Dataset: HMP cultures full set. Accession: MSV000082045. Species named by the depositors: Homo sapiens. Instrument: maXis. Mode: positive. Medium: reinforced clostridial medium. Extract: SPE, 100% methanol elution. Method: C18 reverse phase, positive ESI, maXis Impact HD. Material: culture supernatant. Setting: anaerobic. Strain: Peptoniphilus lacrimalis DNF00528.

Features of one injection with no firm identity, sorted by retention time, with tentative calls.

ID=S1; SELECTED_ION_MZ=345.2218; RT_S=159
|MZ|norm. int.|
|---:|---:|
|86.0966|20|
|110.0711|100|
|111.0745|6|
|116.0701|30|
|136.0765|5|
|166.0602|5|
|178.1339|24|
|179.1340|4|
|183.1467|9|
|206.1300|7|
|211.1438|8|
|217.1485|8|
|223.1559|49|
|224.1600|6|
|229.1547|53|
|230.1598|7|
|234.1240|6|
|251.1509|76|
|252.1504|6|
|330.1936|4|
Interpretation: Probably not a sample metabolite as such: magnesium adduct ion, MgC13H34N2O5Na+.

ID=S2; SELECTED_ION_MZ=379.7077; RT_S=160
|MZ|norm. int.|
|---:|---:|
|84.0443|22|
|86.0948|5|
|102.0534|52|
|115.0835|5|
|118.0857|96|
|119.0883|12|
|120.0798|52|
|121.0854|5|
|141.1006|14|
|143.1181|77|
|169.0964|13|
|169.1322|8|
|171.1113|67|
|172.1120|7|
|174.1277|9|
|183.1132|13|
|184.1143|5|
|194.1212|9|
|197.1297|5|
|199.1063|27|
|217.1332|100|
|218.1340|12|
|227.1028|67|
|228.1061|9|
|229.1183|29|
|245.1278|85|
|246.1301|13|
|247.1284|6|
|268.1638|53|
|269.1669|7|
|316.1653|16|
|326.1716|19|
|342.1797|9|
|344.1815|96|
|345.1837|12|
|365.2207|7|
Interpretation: By mass alone: 174.1277 C12H16N+, 143.1181 C7H15N2O+, 118.0857 C5H12NO2+, 84.0443 C4H6NO+. Possible markers: 84.0443 (glutamate or glutamine fragment).

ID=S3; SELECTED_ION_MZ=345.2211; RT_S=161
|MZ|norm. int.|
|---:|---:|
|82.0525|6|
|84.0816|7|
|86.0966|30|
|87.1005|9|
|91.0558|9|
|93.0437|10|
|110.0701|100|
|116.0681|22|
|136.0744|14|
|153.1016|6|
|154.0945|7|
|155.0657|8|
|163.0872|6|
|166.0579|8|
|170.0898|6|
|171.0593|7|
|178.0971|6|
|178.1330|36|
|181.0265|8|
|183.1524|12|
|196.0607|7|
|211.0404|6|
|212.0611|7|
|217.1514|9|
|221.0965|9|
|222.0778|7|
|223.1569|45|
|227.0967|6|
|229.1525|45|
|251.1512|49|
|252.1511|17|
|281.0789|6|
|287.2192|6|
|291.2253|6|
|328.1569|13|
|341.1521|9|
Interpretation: By mass alone: 86.0966 C5H12N+, 84.0816 C5H10N+. Possible markers: 86.0966 (leucine or isoleucine immonium).

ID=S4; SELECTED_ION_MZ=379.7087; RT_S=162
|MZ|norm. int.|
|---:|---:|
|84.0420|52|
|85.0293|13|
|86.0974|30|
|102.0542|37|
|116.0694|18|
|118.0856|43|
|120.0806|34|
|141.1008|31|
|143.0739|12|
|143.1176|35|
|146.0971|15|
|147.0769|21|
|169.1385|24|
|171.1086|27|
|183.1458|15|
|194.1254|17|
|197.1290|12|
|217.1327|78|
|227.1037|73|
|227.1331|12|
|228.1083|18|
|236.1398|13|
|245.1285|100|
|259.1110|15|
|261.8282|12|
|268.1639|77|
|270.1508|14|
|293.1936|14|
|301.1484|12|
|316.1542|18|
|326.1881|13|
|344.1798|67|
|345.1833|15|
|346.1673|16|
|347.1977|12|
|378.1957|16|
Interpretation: By mass alone: 146.0971 C10H12N+, 120.0806 C8H10N+, 118.0856 C5H12NO2+, 116.0694 C5H10NO2+, 102.0542 C4H8NO2+, 86.0974 C5H12N+, 85.0293 C4H5O2+. Possible markers: 120.0806 (phenylalanine immonium), 86.0974 (leucine or isoleucine immonium).

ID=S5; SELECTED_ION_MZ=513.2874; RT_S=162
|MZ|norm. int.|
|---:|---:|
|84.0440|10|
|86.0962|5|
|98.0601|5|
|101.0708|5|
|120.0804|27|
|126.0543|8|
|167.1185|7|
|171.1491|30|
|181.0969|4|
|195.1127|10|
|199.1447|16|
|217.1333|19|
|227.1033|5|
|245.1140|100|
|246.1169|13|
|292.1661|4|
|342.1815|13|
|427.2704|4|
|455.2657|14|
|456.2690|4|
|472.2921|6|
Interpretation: By mass alone: 167.1185 C9H15N2O+, 120.0804 C8H10N+, 86.0962 C5H12N+, 84.0440 C4H6NO+. Possible markers: 120.0804 (phenylalanine immonium).

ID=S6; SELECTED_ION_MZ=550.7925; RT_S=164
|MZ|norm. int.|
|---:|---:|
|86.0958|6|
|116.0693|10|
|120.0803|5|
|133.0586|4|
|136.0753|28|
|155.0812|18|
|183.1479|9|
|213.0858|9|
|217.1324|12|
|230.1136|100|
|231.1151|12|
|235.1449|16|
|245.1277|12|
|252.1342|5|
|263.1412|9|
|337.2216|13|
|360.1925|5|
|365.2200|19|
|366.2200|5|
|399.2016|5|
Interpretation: By mass alone: 120.0803 C8H10N+, 116.0693 C5H10NO2+, 86.0958 C5H12N+.

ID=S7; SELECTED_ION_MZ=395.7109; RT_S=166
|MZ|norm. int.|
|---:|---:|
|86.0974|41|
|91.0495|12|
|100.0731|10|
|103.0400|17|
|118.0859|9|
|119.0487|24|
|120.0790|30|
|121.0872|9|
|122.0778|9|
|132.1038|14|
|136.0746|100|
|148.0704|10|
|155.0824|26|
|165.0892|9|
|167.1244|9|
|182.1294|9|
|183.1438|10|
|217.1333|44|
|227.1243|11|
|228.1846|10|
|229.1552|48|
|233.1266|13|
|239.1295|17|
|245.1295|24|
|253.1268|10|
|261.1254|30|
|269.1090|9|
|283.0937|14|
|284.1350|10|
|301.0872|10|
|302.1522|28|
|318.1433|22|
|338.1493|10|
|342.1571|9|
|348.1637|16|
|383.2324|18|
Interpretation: By mass alone: 118.0859 C5H12NO2+, 86.0974 C5H12N+. Possible markers: 86.0974 (leucine or isoleucine immonium).

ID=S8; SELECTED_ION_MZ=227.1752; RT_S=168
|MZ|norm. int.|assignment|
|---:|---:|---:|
|86.0957|37|C5H12N+|
|98.0931|3||
|112.1101|2||
|114.0898|6|C6H12NO+|
|116.0657|3||
|126.0897|4||
|129.0995|2||
|137.0306|3||
|140.9928|2||
|143.9374|2||
|154.1608|12||
|155.1622|2||
|164.1439|2|C11H18N+ loss of CH5NO2|
|182.1532|10|C11H20NO+ loss of CH3NO|
|183.1559|3||
|199.1823|14||
|200.1821|8||
|208.0317|3||
|208.1358|2||
|227.1760|100|C12H23N2O2+ (precursor)|
Interpretation: Composition C12H23N2O2+; not identified further. A better scan would help confirm this.
Ranked candidates: 21% Leucylleucine, CC(C)CC(N)C(=O)NC(CC(C)C)C(=O)O as [M+H-H2O]+; 5% Cyclo(L-leucyl-leucyl), CC(C)CC1NC(=O)C(CC(C)C)NC1=O as [M+H]+; 5% Cyclo-(Leu-Ile), CCC(C)C1N=C(O)C(CC(C)C)N=C1O as [M+H]+; 69% not listed

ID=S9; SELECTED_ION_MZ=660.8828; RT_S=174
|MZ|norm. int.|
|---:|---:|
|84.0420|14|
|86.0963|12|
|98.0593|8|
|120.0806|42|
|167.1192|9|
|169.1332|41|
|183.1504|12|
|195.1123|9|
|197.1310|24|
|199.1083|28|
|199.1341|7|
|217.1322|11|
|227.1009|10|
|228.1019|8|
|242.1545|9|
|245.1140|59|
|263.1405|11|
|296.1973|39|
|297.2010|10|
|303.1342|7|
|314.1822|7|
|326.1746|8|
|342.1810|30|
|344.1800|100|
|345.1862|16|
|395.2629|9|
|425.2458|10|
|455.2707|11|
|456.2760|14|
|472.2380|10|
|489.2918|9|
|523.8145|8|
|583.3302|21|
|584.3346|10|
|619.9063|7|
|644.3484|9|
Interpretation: By mass alone: 120.0806 C8H10N+, 86.0963 C5H12N+. Possible markers: 120.0806 (phenylalanine immonium).

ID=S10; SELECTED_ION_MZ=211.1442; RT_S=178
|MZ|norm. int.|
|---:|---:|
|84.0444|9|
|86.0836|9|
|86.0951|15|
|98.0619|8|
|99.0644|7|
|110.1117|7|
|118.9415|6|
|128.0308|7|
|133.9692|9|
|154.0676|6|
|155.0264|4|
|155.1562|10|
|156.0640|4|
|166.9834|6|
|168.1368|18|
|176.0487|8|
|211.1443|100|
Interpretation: Likely formula C11H18N2O2 ([M+H]+, ion C11H19N2O2+).

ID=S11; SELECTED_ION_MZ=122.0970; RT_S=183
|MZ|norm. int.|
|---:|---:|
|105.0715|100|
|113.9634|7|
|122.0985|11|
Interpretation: Best ion formula, uncertain: C8H12N+. A better scan would help confirm this.

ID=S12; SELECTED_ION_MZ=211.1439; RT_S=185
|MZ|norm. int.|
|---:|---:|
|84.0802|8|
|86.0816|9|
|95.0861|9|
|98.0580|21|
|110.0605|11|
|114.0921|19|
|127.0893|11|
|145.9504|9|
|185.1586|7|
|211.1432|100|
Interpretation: Likely formula C11H18N2O2 ([M+H]+, ion C11H19N2O2+).

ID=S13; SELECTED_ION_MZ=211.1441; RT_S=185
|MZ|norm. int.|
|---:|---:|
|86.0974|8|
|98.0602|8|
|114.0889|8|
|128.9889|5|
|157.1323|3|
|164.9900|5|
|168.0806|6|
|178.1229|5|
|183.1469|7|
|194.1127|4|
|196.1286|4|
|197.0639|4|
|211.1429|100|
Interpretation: Likely formula C11H18N2O2 ([M+H]+, ion C11H19N2O2+).

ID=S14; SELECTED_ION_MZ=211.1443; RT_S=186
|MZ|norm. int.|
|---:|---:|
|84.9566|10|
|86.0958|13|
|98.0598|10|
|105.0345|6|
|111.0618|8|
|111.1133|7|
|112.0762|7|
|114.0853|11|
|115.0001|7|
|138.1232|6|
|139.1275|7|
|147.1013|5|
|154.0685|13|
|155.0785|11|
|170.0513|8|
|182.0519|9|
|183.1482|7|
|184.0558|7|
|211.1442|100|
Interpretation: Composition C11H19N2O2+; not identified further.

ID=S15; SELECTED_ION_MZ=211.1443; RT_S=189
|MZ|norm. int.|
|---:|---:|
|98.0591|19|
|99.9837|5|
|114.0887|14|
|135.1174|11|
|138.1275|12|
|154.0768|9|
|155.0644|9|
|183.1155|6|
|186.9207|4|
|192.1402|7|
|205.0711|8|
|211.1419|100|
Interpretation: [M+H]+ of C11H18N2O2; a weak lead is Cyclo(proline-leucine), CC(C)CC1NC(=O)C2CCCN2C1=O or something close to it.

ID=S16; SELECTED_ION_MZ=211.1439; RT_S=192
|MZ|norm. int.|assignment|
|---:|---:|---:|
|80.9790|7||
|86.0961|39|C5H12N+|
|86.9629|4||
|98.0602|9|C5H8NO+|
|138.1262|4|C9H16N+ loss of C2H3NO2|
|143.9964|4||
|153.0606|6||
|155.1548|6|C9H19N2+ loss of C2O2|
|167.0857|3||
|169.1054|5||
|183.1500|7|C10H19N2O+ loss of CO|
|184.1592|6||
|187.0302|3||
|203.0955|7||
|211.1432|100|C11H19N2O2+ (precursor)|
Interpretation: Likely formula C11H18N2O2 ([M+H]+, ion C11H19N2O2+).
Ranked candidates for C11H18N2O2 [M+H]+: 22% Cyclo(proline-leucine), CC(C)CC1NC(=O)C2CCCN2C1=O; 5% CCCCC1NC(=O)C2CCCN2C1=O; 73% not listed
